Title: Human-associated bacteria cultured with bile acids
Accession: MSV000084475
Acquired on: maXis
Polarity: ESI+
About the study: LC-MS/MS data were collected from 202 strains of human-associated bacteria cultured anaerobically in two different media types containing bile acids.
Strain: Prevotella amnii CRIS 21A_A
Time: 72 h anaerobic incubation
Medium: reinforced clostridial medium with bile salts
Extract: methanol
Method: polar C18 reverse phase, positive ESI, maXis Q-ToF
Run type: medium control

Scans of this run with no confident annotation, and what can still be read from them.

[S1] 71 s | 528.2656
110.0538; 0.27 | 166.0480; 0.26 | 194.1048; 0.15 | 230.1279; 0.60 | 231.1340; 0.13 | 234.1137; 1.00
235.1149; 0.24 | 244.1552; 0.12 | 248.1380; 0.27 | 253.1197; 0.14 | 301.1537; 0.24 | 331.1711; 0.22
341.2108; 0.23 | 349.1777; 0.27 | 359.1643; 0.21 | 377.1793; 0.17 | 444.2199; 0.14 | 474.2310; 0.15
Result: Likely formula C23H37N5O9 ([M+H]+, ion C23H38N5O9+). This scan alone may not settle the call. Estimated probability 0.72.
Chance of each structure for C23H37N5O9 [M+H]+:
  CC(C)CC(NCC(=O)C(O)C(O)C(O)CO)C(=O)NC(Cc1cnc[nH]1)C(=O)N1CCCC1C(=O)O (in silico) (12%)
  not listed (88%)

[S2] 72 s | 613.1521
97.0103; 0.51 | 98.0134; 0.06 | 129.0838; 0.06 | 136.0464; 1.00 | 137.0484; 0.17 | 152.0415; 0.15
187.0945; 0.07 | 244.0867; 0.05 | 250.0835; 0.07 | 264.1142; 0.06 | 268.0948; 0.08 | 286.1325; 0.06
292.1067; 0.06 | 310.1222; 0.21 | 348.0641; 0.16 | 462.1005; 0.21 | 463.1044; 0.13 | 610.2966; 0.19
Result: Ion formula probably C20H26N10O11P+. This scan alone may not settle the call. Estimated probability 0.72.
Chance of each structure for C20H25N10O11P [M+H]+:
  Nc1nc2c(ncn2C2OC(COP(=O)(O)OC3C(CO)OC(n4cnc5c(N)ncnc54)C3O)C(O)C2O)c(=O)[nH]1 (13%)
  Nc1nc2c(ncn2C2OC(CO)C(O)C2OP(=O)(O)OCC2OC(n3cnc4c(N)ncnc43)C(O)C2O)c(=O)[nH]1 (9%)
  Nc1nc2c(ncn2C2OC(CO)C(OP(=O)(O)OCC3OC(n4cnc5c(N)ncnc54)C(O)C3O)C2O)c(=O)[nH]1 (5%)
  COC1OC(n2cnc3c(=O)[nH]c(N)nc32)C(O)C1OP(=O)(O)OCC1OC(n2cnc3c(N)ncnc32)C(O)C1O (3%)
  not listed (70%)

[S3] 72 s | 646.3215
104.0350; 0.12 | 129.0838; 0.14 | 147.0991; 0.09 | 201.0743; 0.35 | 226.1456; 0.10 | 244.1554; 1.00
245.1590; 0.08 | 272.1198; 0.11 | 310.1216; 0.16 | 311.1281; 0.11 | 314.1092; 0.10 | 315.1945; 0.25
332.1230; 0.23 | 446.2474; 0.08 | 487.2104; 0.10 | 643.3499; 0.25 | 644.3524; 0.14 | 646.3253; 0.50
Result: Tentatively CSCCC(NC(=O)C(C)NC(=O)C(N)CCC(=O)O)C(=O)NC(C)C(=O)N1CCCC1C(=O)NC(CCCCN)C(=O)O or a related isomer (C27H47N7O9S, [M+H]+). This scan alone may not settle the call. Estimated probability 0.60.
Chance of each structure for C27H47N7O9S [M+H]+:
  CSCCC(NC(=O)C(C)NC(=O)C(N)CCC(=O)O)C(=O)NC(C)C(=O)N1CCCC1C(=O)NC(CCCCN)C(=O)O (60%)
  not listed (40%)

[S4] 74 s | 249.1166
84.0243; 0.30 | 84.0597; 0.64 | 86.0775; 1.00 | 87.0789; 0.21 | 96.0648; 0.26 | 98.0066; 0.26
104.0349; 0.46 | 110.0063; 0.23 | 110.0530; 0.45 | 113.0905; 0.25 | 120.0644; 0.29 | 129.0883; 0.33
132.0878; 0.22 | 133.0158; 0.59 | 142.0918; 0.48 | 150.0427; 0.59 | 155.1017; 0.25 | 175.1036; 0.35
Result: No formula scored well. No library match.

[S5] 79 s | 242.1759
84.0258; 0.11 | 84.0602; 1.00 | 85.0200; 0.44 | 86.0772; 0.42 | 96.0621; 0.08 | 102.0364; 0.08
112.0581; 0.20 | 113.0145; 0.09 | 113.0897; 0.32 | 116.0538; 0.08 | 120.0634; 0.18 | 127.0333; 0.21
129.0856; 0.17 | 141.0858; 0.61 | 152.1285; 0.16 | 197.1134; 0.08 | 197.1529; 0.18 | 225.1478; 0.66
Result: Ion formula probably C13H24NO3+. Some main peaks are unassigned, so the spectrum may be mixed.

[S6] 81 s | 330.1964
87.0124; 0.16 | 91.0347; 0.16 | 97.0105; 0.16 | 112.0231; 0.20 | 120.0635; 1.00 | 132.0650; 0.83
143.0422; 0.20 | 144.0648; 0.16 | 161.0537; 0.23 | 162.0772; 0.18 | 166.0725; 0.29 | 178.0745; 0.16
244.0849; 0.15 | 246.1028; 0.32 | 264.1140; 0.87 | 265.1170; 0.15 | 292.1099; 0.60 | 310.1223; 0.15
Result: No formula scored well. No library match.

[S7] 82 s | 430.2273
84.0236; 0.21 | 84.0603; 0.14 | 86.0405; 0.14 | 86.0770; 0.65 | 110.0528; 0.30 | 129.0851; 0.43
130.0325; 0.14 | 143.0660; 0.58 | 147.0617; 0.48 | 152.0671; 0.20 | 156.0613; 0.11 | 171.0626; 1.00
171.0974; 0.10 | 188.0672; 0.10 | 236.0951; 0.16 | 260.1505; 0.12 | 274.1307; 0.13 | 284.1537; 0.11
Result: Ion formula probably C18H32N5O7+. This scan alone may not settle the call.

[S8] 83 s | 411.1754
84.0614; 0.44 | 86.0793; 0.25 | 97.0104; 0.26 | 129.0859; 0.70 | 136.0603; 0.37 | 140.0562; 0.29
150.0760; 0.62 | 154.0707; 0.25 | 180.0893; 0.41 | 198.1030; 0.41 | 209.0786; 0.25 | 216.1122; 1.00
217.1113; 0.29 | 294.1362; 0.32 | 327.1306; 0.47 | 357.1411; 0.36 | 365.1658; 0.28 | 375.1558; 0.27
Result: Mass differences fit 2 H2O to 375.1558. No formula scored well. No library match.

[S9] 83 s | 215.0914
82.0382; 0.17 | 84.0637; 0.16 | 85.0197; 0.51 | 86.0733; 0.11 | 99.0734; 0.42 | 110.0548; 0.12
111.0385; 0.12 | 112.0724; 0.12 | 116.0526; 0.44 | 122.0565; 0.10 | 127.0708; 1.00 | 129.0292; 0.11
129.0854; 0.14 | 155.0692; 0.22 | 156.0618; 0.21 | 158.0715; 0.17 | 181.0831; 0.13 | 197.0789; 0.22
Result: Mass differences fit C2H4O2 to 155.0692. No formula scored well. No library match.

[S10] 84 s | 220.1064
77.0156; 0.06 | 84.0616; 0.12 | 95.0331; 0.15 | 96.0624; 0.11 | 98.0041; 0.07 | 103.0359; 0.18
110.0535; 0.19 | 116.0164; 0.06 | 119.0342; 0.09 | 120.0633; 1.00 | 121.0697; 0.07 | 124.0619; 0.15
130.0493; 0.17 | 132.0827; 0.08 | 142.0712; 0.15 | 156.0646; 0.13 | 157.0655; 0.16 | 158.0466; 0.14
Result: No formula scored well. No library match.

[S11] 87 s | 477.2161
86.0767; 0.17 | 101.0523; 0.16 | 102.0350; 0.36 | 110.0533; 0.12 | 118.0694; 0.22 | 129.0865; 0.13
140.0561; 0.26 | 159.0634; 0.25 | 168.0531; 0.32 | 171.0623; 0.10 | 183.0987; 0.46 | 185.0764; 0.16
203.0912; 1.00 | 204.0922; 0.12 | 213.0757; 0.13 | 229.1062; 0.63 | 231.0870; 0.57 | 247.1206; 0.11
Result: Ion formula probably C19H33N4O10+. This scan alone may not settle the call. Estimated probability 0.57.

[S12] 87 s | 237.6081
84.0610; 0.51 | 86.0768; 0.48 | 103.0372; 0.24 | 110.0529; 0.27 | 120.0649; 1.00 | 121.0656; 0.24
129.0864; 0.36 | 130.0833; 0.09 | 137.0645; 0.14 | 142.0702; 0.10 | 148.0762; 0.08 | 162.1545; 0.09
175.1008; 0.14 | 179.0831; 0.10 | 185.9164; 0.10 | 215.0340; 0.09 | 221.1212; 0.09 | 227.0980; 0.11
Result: No formula scored well. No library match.

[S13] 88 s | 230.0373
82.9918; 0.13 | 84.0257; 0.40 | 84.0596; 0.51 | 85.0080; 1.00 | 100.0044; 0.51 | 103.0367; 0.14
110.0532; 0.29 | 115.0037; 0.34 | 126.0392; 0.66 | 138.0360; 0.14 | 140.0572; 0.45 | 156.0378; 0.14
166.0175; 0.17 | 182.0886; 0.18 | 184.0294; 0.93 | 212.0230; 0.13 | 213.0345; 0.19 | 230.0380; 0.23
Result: Mass differences fit C2H2O3 to 156.0378. No formula scored well. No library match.

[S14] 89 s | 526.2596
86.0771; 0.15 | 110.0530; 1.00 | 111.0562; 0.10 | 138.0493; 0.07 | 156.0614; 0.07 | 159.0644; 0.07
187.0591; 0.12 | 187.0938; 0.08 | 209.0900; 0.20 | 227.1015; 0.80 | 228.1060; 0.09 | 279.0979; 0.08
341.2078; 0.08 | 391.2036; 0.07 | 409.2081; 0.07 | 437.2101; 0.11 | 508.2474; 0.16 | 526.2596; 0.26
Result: Mass differences fit H2O to 508.2474. Ion formula probably C22H36N7O8+. This scan alone may not settle the call.

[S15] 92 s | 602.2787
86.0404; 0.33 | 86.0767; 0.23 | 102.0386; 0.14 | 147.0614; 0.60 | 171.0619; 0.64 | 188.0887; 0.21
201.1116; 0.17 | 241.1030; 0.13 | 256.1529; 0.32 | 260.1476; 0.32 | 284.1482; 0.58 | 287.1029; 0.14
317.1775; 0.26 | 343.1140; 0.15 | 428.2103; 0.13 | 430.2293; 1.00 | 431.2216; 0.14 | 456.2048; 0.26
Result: Likely formula C24H39N7O11 ([M+H]+, ion C24H40N7O11+). Class: Carboxylic acids and derivatives. This scan alone may not settle the call. Estimated probability 0.87.

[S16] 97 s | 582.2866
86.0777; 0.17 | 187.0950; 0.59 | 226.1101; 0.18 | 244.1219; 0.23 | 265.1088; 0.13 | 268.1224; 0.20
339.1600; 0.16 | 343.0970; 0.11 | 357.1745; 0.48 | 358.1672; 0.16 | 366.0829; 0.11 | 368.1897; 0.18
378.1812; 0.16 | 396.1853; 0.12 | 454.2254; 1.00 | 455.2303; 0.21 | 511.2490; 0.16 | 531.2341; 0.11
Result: Ion formula probably C25H40N7O9+. This scan alone may not settle the call. Estimated probability 0.55.

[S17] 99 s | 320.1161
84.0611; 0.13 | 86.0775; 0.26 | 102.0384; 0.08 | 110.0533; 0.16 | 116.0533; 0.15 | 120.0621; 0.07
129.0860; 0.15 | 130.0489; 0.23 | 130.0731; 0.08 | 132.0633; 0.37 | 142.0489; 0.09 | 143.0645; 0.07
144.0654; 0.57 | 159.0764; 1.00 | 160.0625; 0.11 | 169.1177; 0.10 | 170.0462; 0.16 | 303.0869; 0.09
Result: Small ions: 144.0654 C6H10NO3+, 130.0489 C5H8NO3+. No formula scored well. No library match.

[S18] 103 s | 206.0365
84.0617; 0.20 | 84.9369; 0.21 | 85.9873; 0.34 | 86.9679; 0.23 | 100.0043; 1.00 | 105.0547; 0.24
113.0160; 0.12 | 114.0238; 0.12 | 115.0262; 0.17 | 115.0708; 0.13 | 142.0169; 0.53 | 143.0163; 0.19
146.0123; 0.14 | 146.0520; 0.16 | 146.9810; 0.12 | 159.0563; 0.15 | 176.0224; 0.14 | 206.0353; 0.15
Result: No formula scored well. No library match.

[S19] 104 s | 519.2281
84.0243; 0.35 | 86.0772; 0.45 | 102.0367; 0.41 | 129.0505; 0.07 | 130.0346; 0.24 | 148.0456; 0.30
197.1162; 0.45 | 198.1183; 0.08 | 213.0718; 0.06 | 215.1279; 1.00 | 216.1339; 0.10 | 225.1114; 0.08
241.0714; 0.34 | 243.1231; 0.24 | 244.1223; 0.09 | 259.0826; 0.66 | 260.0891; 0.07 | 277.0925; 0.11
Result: Likely formula C21H34N4O11 ([M+H]+, ion C21H35N4O11+). Class: Polypeptides. This scan alone may not settle the call. Estimated probability 0.82.
Chance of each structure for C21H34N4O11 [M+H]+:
  CC(C)CC(NC(=O)C(N)CCC(=O)O)C(=O)NC(CCC(=O)O)C(=O)NC(CCC(=O)O)C(=O)O (in silico) (7%)
  CCC(C)C(NC(=O)C(N)CCC(=O)O)C(=O)NC(CCC(=O)O)C(=O)NC(CCC(=O)O)C(=O)O (in silico) (3%)
  not listed (90%)

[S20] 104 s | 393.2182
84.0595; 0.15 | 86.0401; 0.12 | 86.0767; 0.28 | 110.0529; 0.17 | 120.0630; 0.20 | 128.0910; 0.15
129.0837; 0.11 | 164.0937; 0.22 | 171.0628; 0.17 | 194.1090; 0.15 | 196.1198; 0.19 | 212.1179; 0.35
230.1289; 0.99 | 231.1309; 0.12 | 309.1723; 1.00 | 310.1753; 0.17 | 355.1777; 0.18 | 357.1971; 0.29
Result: Mass differences fit 2 H2O to 357.1971. No formula scored well. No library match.

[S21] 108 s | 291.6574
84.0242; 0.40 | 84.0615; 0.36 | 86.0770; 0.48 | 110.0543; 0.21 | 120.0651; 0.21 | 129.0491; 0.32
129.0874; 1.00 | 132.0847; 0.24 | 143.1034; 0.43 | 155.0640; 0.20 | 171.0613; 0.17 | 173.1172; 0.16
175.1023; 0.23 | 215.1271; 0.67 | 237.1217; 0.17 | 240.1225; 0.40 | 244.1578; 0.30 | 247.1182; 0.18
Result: No formula scored well. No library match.

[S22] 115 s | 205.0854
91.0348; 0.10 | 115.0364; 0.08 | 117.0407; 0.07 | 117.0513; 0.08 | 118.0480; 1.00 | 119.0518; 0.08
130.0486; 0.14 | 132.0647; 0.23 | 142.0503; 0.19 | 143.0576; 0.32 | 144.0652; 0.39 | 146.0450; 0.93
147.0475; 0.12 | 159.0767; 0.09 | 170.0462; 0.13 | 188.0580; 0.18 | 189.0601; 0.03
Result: Mass differences fit NH3 to 188.0580. No formula scored well. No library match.

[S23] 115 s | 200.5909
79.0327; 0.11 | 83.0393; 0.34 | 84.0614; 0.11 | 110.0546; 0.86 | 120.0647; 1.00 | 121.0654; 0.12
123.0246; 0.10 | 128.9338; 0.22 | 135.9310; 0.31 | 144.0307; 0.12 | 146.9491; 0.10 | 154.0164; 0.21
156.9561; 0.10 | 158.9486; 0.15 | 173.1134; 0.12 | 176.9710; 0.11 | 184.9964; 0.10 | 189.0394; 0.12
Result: No formula scored well. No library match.

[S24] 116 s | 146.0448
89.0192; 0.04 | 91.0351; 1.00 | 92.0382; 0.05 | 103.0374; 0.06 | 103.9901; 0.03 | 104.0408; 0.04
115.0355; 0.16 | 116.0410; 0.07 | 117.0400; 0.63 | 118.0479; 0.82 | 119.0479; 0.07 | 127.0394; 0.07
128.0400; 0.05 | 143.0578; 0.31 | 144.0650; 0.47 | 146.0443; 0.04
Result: No formula scored well. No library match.

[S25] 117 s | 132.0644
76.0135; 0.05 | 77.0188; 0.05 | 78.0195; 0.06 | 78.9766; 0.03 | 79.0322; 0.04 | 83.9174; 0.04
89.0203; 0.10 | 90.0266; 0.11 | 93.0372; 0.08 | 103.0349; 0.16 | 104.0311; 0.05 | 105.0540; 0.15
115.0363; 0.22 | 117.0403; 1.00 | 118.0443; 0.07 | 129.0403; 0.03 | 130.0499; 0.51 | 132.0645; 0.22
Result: Mass differences fit HCN to 105.0540. Small ions: 130.0499 C5H8NO3+, 105.0540 C4H9O3+. No formula scored well. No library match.
